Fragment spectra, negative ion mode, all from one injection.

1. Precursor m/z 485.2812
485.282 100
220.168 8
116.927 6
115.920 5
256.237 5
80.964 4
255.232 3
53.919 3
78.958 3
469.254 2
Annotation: Ion formula probably C29H42O4P-.

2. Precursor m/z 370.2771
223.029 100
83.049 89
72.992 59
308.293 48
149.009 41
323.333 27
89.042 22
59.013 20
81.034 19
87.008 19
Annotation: By mass alone: 87.008 C3H3O3-, 59.013 C2H3O2-.

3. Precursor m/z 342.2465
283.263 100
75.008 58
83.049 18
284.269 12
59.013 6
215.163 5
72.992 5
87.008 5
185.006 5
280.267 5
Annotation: By mass alone: 75.008 C2H3O3-, 59.013 C2H3O2-.

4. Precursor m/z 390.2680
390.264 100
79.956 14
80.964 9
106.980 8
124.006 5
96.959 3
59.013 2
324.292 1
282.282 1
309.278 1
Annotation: Tentatively Tau-C18:0, CCCCCCCCCCCCCCCCCC(=O)NCCS(=O)(=O)O or a related isomer (C20H41NO4S, [M-H]-). Likely class: Fatty Acyls.
Peak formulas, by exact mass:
  59.013 C2H3O2-
  80.964 HO3S-
  96.959 HO4S-
  106.980 C2H3O3S-
  124.006 C2H6NO3S-
  309.278 C20H37O2- (H3NO2S lost)
  390.264 C20H40NO4S- (precursor)
Ranked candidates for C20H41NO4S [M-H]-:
  Tau-C18:0, CCCCCCCCCCCCCCCCCC(=O)NCCS(=O)(=O)O: 59%
  not listed: 41%

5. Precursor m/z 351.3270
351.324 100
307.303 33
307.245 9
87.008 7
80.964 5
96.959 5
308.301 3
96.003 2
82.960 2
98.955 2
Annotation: Ion formula probably C23H43O2-.

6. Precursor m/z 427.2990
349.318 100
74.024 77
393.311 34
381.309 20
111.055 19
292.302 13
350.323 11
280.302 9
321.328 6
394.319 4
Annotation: By mass alone: 111.055 C5H7N2O-, 74.024 C2H4NO2-.

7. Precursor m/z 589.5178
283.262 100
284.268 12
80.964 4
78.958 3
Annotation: Likely formula C36H72O4 ([M+Na-2H]-, ion C36H70NaO4-). Another ion of the same compound would help confirm this.
Peak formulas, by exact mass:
  283.262 C18H35O2-

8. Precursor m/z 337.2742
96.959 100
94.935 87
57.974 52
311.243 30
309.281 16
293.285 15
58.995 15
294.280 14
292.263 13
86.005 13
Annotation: Ion formula probably C21H37O3-. Much of the strong signal is not assigned to this ion.

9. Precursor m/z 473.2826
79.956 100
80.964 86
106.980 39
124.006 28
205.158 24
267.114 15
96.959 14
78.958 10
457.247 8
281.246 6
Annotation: Candidate ion formulas, none certain: C27H41N2O3S- 0.10.

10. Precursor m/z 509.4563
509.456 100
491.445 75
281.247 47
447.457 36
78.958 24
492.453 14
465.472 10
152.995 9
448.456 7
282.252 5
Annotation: Likely formula C32H62O4 ([M-H]-, ion C32H61O4-). Likely class: Fatty Acyls.
Peak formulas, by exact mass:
  281.247 C18H33O2-
  491.445 C32H59O3- (H2O lost)
  509.456 C32H61O4- (precursor)
Ranked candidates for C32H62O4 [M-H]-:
  dotriacontanedioic acid, O=C(O)CCCCCCCCCCCCCCCCCCCCCCCCCCCCCCC(=O)O: 10%
  not listed: 90%

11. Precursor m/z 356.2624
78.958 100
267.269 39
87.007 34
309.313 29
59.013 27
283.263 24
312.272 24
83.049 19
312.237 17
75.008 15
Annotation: Likely formula C20H39NO2S ([M-H]-, ion C20H38NO2S-).

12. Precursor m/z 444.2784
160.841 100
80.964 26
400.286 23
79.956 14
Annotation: Ion formula probably C23H42NO5S-. Much of the strong signal is not assigned to this ion.

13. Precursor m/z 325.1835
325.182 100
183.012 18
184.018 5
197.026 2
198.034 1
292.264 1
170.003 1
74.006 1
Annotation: Ion formula C18H29O3S-; adduct and structure open. This scan alone may not settle the call.

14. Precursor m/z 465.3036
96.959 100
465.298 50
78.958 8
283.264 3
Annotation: Tentatively cholesterol sulfate, CC(C)CCCC(C)C1CCC2C3CC=C4CC(OS(=O)(=O)O)CCC4(C)C3CCC12C (C27H46O4S, [M-H]-). Likely class: Steroids and steroid derivatives.
Peak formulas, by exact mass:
  96.959 HO4S-
  465.298 C27H45O4S- (precursor)
Ranked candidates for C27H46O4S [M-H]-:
  cholesterol sulfate, CC(C)CCCC(C)C1CCC2C3CC=C4CC(OS(=O)(=O)O)CCC4(C)C3CCC12C: 50%
  CC(CCC(C)(C)C)C1CCC2C3CC=C4CC(OS(=O)(=O)O)CCC4(C)C3CCC12C: 11%
  CC(C)CCCC(C)C1CC2C3CC=C4CC(OS(=O)(=O)O)CCC4(C)C3CCC2(C)C1: 4%
  not listed: 35%

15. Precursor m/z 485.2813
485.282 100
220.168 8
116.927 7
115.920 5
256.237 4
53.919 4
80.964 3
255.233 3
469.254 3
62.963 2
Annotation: Ion formula probably C29H42O4P-.

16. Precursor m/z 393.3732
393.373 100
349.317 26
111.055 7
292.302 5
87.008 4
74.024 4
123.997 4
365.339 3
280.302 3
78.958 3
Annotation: Ion formula probably C26H49O2-. Possibly formed in the source.

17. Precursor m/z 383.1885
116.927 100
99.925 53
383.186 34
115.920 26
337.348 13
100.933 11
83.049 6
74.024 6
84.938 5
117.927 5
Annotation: By mass alone: 83.049 C5H7O-, 74.024 C2H4NO2-.

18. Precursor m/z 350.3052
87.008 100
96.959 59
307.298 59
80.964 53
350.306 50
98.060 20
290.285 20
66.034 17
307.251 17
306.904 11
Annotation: Losses from the precursor: HNCO to 307.298. By mass alone: 87.008 C3H3O3-, 66.034 C4H4N-.

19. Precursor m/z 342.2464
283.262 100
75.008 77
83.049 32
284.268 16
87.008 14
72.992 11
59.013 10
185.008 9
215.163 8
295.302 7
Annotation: By mass alone: 87.008 C3H3O3-, 75.008 C2H3O3-, 59.013 C2H3O2-.

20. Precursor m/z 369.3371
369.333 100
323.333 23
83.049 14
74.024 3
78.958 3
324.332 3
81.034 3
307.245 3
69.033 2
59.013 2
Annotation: Ion formula C23H45O3-; adduct and structure open.

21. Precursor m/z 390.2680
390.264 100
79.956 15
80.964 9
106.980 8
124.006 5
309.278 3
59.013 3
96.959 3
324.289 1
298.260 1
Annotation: Tentatively Tau-C18:0, CCCCCCCCCCCCCCCCCC(=O)NCCS(=O)(=O)O or a related isomer (C20H41NO4S, [M-H]-). Likely class: Fatty Acyls.
Peak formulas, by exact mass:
  59.013 C2H3O2-
  80.964 HO3S-
  96.959 HO4S-
  106.980 C2H3O3S-
  124.006 C2H6NO3S-
  309.278 C20H37O2- (H3NO2S lost)
  324.289 C20H38NO2- (H2O2S lost)
  390.264 C20H40NO4S- (precursor)
Ranked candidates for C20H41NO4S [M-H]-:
  Tau-C18:0, CCCCCCCCCCCCCCCCCC(=O)NCCS(=O)(=O)O: 58%
  not listed: 42%

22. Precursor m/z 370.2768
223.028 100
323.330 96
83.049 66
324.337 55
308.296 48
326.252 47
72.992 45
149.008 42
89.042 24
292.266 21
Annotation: By mass alone: 72.992 C2HO3-.

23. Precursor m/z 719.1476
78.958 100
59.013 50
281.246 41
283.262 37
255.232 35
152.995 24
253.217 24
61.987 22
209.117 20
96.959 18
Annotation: By mass alone: 59.013 C2H3O2-.

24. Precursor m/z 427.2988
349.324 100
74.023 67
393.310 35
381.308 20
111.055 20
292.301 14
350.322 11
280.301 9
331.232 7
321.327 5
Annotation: By mass alone: 111.055 C5H7N2O-, 74.023 C2H4NO2-.

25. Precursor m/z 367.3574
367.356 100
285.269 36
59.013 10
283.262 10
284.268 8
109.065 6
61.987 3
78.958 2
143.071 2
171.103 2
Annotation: Likely formula C24H48O2 ([M-H]-, ion C24H47O2-).

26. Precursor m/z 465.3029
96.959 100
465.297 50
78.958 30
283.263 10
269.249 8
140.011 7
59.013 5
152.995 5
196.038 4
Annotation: Candidate ion formulas, none certain: C27H45O4S- 0.40.

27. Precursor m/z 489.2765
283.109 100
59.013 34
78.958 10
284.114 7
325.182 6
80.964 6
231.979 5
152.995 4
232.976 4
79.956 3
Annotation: Likely formula C28H43O5P ([M-H]-, ion C28H42O5P-). This scan alone may not settle the call.
Peak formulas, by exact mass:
  59.013 C2H3O2-
  78.958 O3P-
  283.109 C14H20O4P-

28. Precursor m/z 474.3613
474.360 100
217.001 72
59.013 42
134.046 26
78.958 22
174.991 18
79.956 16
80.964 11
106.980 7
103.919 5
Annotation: Ion formula probably C26H52NO4S-.

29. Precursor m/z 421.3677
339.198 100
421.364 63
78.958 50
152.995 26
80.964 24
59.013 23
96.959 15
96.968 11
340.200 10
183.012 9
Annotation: Ion formula probably C27H49O3-. Much of the strong signal is not assigned to this ion.

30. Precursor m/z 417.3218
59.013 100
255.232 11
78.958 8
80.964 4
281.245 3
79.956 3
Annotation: Ion formula probably C23H45O6-.
Peak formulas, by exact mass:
  59.013 C2H3O2-

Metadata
Species named by the depositors: Rattus norvegicus
Acquired on: Thermo Q Exactive HF-X Orbitrap
Method: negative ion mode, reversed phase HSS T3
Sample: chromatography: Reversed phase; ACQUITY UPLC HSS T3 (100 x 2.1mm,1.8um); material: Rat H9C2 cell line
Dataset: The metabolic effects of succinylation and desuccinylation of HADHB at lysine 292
